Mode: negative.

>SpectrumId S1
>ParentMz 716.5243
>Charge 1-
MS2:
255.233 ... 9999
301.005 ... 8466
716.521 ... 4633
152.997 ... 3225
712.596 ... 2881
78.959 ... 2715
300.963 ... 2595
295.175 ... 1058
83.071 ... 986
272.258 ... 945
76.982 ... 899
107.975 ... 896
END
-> Tentative composition C39H75NO8P-. A better scan would help confirm this. Retention time: 11.0 min. Collision energy 40.

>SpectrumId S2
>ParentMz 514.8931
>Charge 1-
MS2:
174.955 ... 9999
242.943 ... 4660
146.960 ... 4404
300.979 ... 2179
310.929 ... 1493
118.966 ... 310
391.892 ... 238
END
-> Likely inorganic or metal-containing ion. A better scan would help confirm this. Retention time: 11.0 min. Collision energy 40.

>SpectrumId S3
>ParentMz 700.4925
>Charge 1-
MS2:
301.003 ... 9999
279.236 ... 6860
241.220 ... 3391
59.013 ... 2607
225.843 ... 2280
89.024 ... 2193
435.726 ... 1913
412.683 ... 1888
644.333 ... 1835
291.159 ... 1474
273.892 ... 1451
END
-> Tentative composition C38H71NO8P-. A better scan would help confirm this. Some main peaks are unassigned, so the spectrum may be mixed. The spectrum may be mixed. Retention time: 11.0 min. Collision energy 40.

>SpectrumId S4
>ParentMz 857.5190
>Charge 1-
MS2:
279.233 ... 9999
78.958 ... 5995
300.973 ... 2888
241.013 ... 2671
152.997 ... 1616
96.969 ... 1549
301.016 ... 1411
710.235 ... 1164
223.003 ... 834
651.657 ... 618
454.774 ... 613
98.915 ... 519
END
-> Ion formula C45H78O13P-; adduct and structure open. Likely class: Glycerophospholipids. Retention time: 11.0 min. Collision energy 40.
Annotated peaks: 78.958 O3P-; 96.969 H2O4P-; 300.973 C10H6O9P-; 301.016 C4H14O13P-

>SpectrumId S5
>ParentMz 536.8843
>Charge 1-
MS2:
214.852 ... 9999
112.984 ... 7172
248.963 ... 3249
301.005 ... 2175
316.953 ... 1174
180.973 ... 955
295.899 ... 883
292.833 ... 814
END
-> Likely inorganic or metal-containing ion. Retention time: 11.0 min. Collision energy 40.

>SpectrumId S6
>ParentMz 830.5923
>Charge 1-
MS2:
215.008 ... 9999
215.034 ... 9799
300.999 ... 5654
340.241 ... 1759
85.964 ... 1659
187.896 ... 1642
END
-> Tentative composition C45H85NO10P-. Retention time: 11.0 min. Collision energy 40.

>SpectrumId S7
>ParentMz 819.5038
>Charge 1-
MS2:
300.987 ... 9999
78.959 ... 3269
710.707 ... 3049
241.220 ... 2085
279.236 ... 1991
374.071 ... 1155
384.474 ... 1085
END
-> Tentative composition C42H76O13P-. A better scan would help confirm this. Some main peaks are unassigned, so the spectrum may be mixed. Retention time: 11.0 min. Collision energy 40.

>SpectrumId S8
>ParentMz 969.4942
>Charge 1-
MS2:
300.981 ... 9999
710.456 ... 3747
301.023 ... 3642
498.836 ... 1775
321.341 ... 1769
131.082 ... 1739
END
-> Likely the lipid PI 36:5 (C45H77O13P, [M+CF3COO]-). This ion alone may not settle the call. Retention time: 11.0 min. Collision energy 40.
Annotated peaks: 301.023 C13H9F3O3P-

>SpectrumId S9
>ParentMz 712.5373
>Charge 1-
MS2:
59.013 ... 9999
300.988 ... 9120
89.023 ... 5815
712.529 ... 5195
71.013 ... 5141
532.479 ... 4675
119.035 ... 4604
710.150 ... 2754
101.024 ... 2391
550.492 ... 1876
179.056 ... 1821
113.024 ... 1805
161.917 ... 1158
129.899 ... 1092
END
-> C40H74NO9-; most likely C40H75NO9 as [M-H]-. No structure assigned. Likely class: Sphingolipids. A better scan would help confirm this. Retention time: 11.0 min. Collision energy 40.
Annotated peaks: 59.013 C2H3O2-; 71.013 C3H3O2-; 89.023 C3H5O3-; 101.024 C4H5O3-; 113.024 C5H5O3-; 119.035 C4H7O4-; 712.529 C40H74NO9- precursor

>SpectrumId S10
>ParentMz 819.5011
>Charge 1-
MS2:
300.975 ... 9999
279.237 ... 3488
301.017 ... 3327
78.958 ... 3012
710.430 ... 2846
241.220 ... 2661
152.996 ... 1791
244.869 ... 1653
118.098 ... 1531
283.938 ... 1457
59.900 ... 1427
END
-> Tentative composition C42H76O13P-. A better scan would help confirm this. Retention time: 11.0 min. Collision energy 40.

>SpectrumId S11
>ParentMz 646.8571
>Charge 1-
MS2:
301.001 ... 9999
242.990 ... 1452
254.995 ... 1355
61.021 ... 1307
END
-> Likely inorganic or metal-containing ion. A better scan would help confirm this. Retention time: 11.0 min. Collision energy 40.

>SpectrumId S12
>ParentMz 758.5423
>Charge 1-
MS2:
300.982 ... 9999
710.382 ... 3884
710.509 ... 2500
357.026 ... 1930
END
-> Tentative composition C41H76NO11-. This ion alone may not settle the call. The spectrum may be mixed. Retention time: 11.0 min. Collision energy 40.

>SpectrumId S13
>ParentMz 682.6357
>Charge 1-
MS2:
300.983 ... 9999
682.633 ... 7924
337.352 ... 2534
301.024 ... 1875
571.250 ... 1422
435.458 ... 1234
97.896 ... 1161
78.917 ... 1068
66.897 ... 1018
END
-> Tentative composition C42H84NO5-. Some main peaks are unassigned, so the spectrum may be mixed. Retention time: 11.0 min. Collision energy 40.

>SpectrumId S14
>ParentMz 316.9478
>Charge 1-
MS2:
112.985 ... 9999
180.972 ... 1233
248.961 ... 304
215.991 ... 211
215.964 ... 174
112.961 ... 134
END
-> Reads as salt cluster ion (C5HO6F6Na2-). Retention time: 11.0 min. Collision energy 40.

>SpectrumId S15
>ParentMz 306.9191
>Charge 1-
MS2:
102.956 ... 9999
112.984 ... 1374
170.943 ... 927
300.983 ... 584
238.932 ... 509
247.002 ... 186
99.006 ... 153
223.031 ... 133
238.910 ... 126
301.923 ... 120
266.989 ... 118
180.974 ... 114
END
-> Likely inorganic or metal-containing ion. Retention time: 11.0 min. Collision energy 40.

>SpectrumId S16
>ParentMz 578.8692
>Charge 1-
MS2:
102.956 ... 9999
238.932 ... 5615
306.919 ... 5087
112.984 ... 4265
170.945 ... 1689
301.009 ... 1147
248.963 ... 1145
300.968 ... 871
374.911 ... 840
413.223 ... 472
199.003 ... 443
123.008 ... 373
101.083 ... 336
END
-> Likely inorganic or metal-containing ion. Retention time: 11.0 min. Collision energy 40.

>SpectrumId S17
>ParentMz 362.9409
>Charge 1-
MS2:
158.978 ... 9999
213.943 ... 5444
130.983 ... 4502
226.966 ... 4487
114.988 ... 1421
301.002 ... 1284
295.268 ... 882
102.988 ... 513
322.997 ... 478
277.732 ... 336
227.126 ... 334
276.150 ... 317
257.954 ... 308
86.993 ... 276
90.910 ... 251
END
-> Likely inorganic or metal-containing ion. Retention time: 11.0 min. Collision energy 40.

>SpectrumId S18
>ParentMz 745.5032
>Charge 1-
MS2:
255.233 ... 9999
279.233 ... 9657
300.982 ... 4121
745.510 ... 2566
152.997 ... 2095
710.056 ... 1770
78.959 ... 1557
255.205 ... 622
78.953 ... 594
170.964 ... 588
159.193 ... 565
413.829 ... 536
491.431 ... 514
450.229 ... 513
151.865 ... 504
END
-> Ion formula C40H74O10P-; adduct and structure open. A better scan would help confirm this. Retention time: 11.0 min. Collision energy 40.

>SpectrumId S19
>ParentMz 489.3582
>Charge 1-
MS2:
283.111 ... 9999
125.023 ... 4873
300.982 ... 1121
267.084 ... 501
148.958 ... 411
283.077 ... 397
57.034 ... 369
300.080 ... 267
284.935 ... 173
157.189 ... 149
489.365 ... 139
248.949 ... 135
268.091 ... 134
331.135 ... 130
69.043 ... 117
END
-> Tentative composition C30H49O5-. Some main peaks are unassigned, so the spectrum may be mixed. The spectrum may be mixed. Retention time: 11.0 min. Collision energy 40.

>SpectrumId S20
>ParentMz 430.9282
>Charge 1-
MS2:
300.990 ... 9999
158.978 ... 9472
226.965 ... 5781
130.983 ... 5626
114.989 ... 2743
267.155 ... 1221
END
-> Likely inorganic or metal-containing ion. The spectrum may be mixed. Retention time: 11.0 min. Collision energy 40.

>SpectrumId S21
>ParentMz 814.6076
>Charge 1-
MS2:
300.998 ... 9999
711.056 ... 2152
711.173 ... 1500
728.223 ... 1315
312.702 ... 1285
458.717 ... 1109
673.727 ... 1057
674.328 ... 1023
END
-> Tentative composition C45H84NO11-. This ion alone may not settle the call. Retention time: 11.0 min. Collision energy 40.

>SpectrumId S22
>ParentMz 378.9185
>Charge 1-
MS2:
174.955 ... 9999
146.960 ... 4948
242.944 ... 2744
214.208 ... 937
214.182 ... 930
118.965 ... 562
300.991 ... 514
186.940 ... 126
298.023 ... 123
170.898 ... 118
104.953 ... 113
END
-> Likely inorganic or metal-containing ion. Retention time: 11.0 min. Collision energy 40.

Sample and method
Organism: Triticum aestivum
Acquired on: Thermo Q Exactive HF-X Orbitrap
Method: negative polarity, C18
Extract: 80% methanol
Strain: Zhengmai 7698
Material: grain
This injection: chromatography: Reversed phase; Thermo Hypersil GOLD C18 (100 x 2.1mm, 1.9um); sample source: wheat grains
Project: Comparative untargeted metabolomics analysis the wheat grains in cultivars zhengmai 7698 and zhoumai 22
